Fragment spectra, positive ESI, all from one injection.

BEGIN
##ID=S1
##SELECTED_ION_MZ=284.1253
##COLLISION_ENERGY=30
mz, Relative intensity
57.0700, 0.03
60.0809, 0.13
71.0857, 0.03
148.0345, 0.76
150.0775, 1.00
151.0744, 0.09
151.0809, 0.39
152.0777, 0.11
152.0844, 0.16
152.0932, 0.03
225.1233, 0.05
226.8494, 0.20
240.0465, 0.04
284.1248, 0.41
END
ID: Low-mass fragments fit 150.0775 C6H8N5+, 60.0809 C3H10N+. Formula: undetermined. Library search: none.

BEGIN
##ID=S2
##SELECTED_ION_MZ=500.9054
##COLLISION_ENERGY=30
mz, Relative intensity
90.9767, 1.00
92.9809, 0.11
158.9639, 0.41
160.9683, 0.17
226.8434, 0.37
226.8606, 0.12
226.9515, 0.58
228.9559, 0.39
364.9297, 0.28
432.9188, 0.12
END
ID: Likely inorganic or metal-containing ion. Confidence 0.80.

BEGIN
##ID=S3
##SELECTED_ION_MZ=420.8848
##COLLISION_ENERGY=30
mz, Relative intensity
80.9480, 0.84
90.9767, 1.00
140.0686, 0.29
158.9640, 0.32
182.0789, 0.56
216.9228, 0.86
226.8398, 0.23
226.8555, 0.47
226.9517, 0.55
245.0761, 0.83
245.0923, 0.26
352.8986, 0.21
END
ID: Likely inorganic or metal-containing ion. Confidence 0.80.

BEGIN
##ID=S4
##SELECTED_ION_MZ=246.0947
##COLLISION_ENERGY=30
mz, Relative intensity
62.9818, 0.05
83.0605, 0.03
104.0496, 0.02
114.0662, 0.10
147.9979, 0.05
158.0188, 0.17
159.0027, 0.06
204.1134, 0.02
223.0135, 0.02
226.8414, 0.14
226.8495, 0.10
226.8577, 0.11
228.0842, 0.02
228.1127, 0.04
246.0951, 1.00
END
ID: Mass differences fit H2O to 228.0842. Low-mass fragments fit 114.0662 C4H8N3O+, 104.0496 C7H6N+, 83.0605 C4H7N2+. Formula: undetermined. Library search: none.

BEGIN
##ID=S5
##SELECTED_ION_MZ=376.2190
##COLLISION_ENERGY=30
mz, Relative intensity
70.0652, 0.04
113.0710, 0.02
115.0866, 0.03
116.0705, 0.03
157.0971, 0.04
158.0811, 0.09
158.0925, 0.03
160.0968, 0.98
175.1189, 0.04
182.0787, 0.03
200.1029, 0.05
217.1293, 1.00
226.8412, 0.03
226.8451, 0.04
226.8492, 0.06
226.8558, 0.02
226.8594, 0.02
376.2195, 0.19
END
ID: Low-mass fragments fit 160.0968 C7H14NO3+, 158.0811 C7H12NO3+. Formula: undetermined. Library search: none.

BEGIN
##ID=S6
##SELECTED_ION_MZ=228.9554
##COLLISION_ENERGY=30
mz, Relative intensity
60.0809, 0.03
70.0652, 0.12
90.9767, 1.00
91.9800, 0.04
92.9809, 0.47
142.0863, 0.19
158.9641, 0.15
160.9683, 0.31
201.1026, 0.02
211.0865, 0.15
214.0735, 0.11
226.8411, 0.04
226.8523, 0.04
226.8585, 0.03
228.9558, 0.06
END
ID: Likely inorganic or metal-containing ion. Confidence 0.80.

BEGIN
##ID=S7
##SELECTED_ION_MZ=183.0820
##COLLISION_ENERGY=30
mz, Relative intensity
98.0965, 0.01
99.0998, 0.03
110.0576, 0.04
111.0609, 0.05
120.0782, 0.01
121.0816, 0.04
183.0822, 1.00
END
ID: Best ion formula, uncertain: C7H13NNaO3+. The selected precursor is its M+1 isotope peak.

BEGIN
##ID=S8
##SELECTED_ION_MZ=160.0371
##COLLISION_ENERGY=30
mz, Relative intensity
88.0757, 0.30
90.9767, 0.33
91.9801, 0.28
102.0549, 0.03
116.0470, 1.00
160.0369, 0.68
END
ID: Mass differences fit CO2 to 116.0470. Likely formula C7H7NO2 ([M+Na]+, ion C7H7NNaO2+). This scan alone may not settle the call. Confidence 0.81.
Possible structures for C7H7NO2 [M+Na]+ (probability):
- 6-methylpyridine-2-carboxylic acid, Cc1cccc(C(=O)O)n1: 0.28
- 3-Methylpicolinic acid, Cc1cccnc1C(=O)O: 0.07
- 4-methylpyridine-2-carboxylic acid, Cc1ccnc(C(=O)O)c1: 0.03
- not listed: 0.62

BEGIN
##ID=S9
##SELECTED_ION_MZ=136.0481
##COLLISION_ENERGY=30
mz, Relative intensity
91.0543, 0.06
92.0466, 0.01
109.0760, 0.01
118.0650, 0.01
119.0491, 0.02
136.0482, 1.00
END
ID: Composition C4H7N3NaO+; not identified further. This ion alone may not settle the call.

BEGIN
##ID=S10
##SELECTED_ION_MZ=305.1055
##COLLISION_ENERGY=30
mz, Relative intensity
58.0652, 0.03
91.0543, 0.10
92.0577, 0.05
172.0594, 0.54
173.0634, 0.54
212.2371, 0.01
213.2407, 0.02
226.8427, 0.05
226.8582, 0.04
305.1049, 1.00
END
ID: Mass differences fit C5H8O4 to 173.0634. Likely formula C11H15N5O4 ([M+Na]+, ion C11H15N5NaO4+). The selected precursor is its M+1 isotope peak. Confidence 0.78.

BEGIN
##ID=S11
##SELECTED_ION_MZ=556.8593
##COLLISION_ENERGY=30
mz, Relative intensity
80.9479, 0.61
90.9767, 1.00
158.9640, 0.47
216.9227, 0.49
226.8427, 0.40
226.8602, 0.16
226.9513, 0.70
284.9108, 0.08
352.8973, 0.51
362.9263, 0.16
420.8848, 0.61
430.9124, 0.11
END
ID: Likely inorganic or metal-containing ion. Confidence 0.80.

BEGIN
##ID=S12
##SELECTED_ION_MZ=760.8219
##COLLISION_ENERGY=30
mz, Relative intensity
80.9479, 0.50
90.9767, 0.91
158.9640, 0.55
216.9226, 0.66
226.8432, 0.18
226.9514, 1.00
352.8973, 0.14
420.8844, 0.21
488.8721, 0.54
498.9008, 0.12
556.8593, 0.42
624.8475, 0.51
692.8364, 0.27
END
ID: Reads as salt cluster ion (C10H10O20ClNa12+). Confidence 0.89.

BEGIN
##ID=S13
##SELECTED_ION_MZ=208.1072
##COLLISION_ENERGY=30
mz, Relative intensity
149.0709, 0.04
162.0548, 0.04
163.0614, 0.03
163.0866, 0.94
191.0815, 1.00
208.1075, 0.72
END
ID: Mass differences fit NH3 to 191.0815, CH3NO to 163.0866. Formula: undetermined. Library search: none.

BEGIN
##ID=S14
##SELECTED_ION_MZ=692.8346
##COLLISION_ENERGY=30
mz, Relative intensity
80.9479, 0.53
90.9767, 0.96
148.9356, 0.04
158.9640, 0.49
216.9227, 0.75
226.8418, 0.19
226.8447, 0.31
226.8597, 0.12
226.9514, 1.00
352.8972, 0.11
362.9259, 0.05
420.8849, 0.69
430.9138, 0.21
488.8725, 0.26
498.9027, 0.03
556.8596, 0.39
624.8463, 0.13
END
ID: Likely inorganic or metal-containing ion. Confidence 0.80.

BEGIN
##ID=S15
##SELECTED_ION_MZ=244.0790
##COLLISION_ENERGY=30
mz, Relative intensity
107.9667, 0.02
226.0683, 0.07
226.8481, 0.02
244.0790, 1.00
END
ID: Mass differences fit H2O to 226.0683. Best ion formula, uncertain: C14H14NOS+. Confidence 0.50.
Possible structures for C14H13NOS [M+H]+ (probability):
- 1-(10H-phenothiazin-2-yl)ethanol, CC(O)c1ccc2c(c1)Nc1ccccc1S2: 0.30
- not listed: 0.70

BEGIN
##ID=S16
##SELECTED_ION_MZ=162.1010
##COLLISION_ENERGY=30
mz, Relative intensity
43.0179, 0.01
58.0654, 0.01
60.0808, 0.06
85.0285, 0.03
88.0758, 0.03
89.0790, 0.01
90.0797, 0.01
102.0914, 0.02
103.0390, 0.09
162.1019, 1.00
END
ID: Low-mass fragments fit 103.0390 C4H7O3+, 102.0914 C5H12NO+, 88.0758 C4H10NO+, 60.0808 C3H10N+, 58.0654 C3H8N+. Formula: undetermined. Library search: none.

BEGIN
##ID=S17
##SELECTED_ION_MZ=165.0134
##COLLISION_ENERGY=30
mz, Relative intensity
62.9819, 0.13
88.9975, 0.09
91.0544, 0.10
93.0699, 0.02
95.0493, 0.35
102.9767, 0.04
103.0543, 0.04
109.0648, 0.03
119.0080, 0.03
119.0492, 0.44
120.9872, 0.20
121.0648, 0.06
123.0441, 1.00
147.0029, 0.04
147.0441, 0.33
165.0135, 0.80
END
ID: Formula: undetermined. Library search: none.

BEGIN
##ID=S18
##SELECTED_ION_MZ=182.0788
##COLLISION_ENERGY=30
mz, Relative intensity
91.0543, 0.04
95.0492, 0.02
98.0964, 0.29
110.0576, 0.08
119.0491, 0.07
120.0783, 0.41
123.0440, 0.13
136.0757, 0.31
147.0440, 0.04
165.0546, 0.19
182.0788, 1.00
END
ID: Likely formula C7H13NO3 ([M+Na]+, ion C7H13NNaO3+). Class: Carboxylic acids and derivatives. Confidence 0.71.

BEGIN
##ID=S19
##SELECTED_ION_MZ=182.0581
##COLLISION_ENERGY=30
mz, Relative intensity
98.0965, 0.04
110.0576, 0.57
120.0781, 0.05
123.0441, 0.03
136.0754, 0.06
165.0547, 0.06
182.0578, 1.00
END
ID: Low-mass fragments fit 123.0441 C7H7O2+, 98.0965 C6H12N+. Formula: undetermined. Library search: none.

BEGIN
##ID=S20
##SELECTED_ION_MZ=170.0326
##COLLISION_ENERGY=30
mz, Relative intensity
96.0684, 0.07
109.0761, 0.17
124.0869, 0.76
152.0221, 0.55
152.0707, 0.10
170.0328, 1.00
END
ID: Mass differences fit H2O to 152.0221. Formula: undetermined. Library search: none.

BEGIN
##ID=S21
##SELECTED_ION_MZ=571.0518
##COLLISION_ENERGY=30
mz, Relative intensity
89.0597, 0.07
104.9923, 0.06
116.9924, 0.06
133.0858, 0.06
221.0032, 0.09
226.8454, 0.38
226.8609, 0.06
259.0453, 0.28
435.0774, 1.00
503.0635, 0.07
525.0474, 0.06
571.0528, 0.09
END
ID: Low-mass fragments fit 133.0858 C6H13O3+, 89.0597 C4H9O2+. Formula: undetermined. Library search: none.

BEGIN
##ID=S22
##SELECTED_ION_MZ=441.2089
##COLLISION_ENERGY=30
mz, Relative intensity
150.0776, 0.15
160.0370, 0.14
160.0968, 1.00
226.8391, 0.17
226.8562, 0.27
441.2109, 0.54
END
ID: Low-mass fragments fit 160.0968 C7H14NO3+, 150.0776 C6H8N5+. Formula: undetermined. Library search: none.

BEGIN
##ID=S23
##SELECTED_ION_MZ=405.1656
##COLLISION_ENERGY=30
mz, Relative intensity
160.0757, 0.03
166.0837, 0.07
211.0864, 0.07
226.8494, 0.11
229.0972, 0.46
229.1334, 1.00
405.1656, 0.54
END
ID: Mass differences fit C6H8O6 to 229.1334. Candidate ion formulas, none certain: C20H25N2O7+ (score 0.82, explains 88%). Top candidate: [M+H]+ of C20H24N2O7. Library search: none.

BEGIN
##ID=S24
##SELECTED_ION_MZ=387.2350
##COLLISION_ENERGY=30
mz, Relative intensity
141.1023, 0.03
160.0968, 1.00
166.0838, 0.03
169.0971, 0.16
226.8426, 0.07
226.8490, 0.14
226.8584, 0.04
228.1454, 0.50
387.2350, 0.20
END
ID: Low-mass fragments fit 169.0971 C8H13N2O2+, 160.0968 C7H14NO3+. Candidate ion formulas, none certain: C16H31N6O5+ (score 0.25, explains 76%). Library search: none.

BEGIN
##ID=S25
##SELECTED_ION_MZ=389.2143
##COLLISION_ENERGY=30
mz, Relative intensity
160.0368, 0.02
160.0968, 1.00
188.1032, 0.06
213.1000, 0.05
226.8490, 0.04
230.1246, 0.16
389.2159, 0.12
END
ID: Low-mass fragments fit 160.0968 C7H14NO3+. Formula: undetermined. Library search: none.
